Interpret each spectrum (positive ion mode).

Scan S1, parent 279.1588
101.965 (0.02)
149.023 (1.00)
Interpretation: C16H23O4+; most likely C16H22O4 as [M+H]+. No structure assigned. (p = 0.81). RT = 16.6 min.
Possible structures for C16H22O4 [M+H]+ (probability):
  Diisobutyl phthalate, CC(C)COC(=O)c1ccccc1C(=O)OCC(C)C: 0.29
  Dibutyl phthalate, CCCCOC(=O)c1ccccc1C(=O)OCCCC: 0.08
  Octyl hydrogen phthalate, CCCCCCCCOC(=O)c1ccccc1C(=O)O: 0.06
  not listed: 0.57
Assigned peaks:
  149.023 C8H5O3+

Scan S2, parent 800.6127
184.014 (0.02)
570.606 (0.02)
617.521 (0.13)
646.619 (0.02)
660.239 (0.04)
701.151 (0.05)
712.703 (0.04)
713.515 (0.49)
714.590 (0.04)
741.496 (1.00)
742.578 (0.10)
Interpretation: Tentative composition C45H87NO8P+. A better scan would help confirm this. Some main peaks are unassigned, so the spectrum may be mixed. RT = 16.3 min

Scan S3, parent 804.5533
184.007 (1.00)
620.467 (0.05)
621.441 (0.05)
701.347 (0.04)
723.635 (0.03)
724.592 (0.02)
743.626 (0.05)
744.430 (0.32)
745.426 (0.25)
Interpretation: Tentative composition C46H79NO8P+. Class: Glycerophospholipids. A better scan would help confirm this. (p = 0.85). RT = 16.6 min.
Assigned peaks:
  620.467 C40H62NO4+

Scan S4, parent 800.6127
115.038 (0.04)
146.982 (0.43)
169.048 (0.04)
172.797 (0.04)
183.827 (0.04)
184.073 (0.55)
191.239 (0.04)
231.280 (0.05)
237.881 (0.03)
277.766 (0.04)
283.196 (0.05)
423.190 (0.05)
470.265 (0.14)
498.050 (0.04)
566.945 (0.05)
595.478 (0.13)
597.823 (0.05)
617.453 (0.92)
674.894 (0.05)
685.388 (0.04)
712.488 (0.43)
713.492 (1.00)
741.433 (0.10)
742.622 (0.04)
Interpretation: Tentative composition C45H87NO8P+. A better scan would help confirm this. RT = 16.3 min

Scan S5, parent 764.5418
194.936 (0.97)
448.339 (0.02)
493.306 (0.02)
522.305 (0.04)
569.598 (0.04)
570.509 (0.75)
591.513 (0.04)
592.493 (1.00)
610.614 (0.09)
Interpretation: Tentative composition C40H79NO10P+. A better scan would help confirm this. (p = 0.71). RT = 16.3 min.
Assigned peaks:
  592.493 C36H66NO5+
  570.509 C34H68NO5+

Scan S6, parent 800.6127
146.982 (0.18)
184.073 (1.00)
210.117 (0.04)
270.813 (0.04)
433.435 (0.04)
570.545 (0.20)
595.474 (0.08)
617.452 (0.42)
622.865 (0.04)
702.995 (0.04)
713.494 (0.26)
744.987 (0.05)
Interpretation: Tentative composition C45H87NO8P+. RT = 16.1 min.
Assigned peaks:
  617.452 C34H66O7P+
  570.545 C35H72NO4+
  184.073 C5H15NO4P+

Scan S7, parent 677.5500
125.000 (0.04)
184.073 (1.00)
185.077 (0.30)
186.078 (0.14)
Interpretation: Tentative composition C37H76N2O6P+. What was isolated is the M+2 isotope of that ion. (p = 0.51). RT = 16.2 min

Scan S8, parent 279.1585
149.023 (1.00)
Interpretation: C16H23O4+; most likely C16H22O4 as [M+H]+. No structure assigned. Class: Benzene and substituted derivatives. (p = 0.76). RT = 16.1 min.
Possible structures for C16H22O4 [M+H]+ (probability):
  Diisobutyl phthalate, CC(C)COC(=O)c1ccccc1C(=O)OCC(C)C: 0.29
  Dibutyl phthalate, CCCCOC(=O)c1ccccc1C(=O)OCCCC: 0.08
  Octyl hydrogen phthalate, CCCCCCCCOC(=O)c1ccccc1C(=O)O: 0.06
  not listed: 0.57
Assigned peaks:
  149.023 C8H5O3+

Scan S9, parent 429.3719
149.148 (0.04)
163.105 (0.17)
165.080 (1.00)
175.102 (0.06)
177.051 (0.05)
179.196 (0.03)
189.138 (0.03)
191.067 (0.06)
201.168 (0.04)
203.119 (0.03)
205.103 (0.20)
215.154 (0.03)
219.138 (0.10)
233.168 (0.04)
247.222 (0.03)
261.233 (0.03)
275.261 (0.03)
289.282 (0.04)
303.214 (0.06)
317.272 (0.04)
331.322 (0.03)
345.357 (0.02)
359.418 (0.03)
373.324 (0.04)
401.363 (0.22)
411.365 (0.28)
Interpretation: Composition C29H49O2+; not identified further. A better scan would help confirm this. Some main peaks are unassigned, so the spectrum may be mixed. RT = 16.1 min

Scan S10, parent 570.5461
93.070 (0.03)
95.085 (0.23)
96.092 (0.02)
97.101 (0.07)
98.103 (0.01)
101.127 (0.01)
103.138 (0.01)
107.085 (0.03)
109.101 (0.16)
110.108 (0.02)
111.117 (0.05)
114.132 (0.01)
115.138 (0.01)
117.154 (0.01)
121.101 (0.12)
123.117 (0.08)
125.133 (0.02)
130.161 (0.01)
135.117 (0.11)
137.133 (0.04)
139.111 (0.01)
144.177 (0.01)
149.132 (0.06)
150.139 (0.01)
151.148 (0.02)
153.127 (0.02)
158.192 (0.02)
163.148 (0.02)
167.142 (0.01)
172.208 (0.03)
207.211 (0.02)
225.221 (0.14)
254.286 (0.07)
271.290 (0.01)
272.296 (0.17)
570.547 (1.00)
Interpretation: Small ions: 163.148 C12H19+, 153.127 C10H17O+, 151.148 C11H19+, 149.132 C11H17+, 137.133 C10H17+, 135.117 C10H15+, 125.133 C9H17+, 123.117 C9H15+, 121.101 C9H13+, 111.117 C8H15+, 109.101 C8H13+, 107.085 C8H11+, 97.101 C7H13+, 95.085 C7H11+, 93.070 C7H9+. No confident formula. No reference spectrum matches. RT = 16.2 min

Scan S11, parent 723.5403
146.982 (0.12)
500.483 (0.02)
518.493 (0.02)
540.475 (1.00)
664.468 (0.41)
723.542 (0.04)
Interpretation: Tentatively the lipid SM 34:2;O2 (C39H77N2O6P, [M+Na]+). (p = 0.55). RT = 16.7 min.
Assigned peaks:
  723.542 C39H77N2NaO6P+ precursor
  664.468 C36H68NNaO6P+ (C3H9N lost)
  146.982 C2H5NaO4P+

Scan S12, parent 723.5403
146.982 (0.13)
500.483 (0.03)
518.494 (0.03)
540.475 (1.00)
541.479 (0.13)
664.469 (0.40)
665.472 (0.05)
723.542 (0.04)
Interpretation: Tentatively the lipid SM 34:2;O2 (C39H77N2O6P, [M+Na]+). (p = 0.54). RT = 16.4 min.
Assigned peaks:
  723.542 C39H77N2NaO6P+ precursor
  664.469 C36H68NNaO6P+ (C3H9N lost)
  146.982 C2H5NaO4P+

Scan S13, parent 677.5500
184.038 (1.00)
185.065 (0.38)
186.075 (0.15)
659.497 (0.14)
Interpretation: Tentative composition C37H76N2O6P+. What was isolated is the M+2 isotope of that ion. (p = 0.55). RT = 16.2 min

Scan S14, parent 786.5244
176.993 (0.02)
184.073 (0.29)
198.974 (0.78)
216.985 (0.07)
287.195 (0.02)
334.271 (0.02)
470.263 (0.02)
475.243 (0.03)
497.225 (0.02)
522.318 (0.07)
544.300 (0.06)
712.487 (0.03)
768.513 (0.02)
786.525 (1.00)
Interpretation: Tentative composition C40H78NNaO10P+. This ion alone may not settle the call. (p = 0.70). RT = 16.3 min.
Assigned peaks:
  786.525 C40H78NNaO10P+ precursor
  712.487 C37H72NNaO8P+ (C3H6O2 lost)
  544.300 C25H48NNaO8P+

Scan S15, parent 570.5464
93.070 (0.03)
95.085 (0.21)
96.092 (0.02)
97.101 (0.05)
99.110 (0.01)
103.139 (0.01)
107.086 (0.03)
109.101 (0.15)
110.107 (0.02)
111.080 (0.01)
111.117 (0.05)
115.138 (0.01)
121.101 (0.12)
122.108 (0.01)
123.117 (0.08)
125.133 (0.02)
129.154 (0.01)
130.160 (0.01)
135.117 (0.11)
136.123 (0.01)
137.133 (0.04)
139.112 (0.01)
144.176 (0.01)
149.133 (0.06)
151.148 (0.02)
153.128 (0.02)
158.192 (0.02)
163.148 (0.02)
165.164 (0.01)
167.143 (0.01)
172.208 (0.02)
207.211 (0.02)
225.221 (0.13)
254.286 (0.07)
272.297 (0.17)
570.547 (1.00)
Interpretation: Small ions: 163.148 C12H19+, 153.128 C10H17O+, 151.148 C11H19+, 149.133 C11H17+, 137.133 C10H17+, 135.117 C10H15+, 125.133 C9H17+, 123.117 C9H15+, 121.101 C9H13+, 111.117 C8H15+, 109.101 C8H13+, 107.086 C8H11+, 97.101 C7H13+, 95.085 C7H11+, 93.070 C7H9+. No confident formula. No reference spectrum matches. RT = 16.1 min

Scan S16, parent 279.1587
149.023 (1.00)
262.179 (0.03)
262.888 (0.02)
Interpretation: C16H23O4+; most likely C16H22O4 as [M+H]+. No structure assigned. Class: Benzene and substituted derivatives. (p = 0.77). RT = 16.3 min.
Possible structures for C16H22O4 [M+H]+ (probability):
  Dibutyl phthalate, CCCCOC(=O)c1ccccc1C(=O)OCCCC: 0.29
  Diisobutyl phthalate, CC(C)COC(=O)c1ccccc1C(=O)OCC(C)C: 0.08
  Octyl hydrogen phthalate, CCCCCCCCOC(=O)c1ccccc1C(=O)O: 0.06
  not listed: 0.57
Assigned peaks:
  149.023 C8H5O3+

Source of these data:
Organism: Homo sapiens
MS platform: LTQ Velos ETD
Method: LC-MS/MS lipidomics positive mode
Clinical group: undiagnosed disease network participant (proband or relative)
Material: blood plasma
Data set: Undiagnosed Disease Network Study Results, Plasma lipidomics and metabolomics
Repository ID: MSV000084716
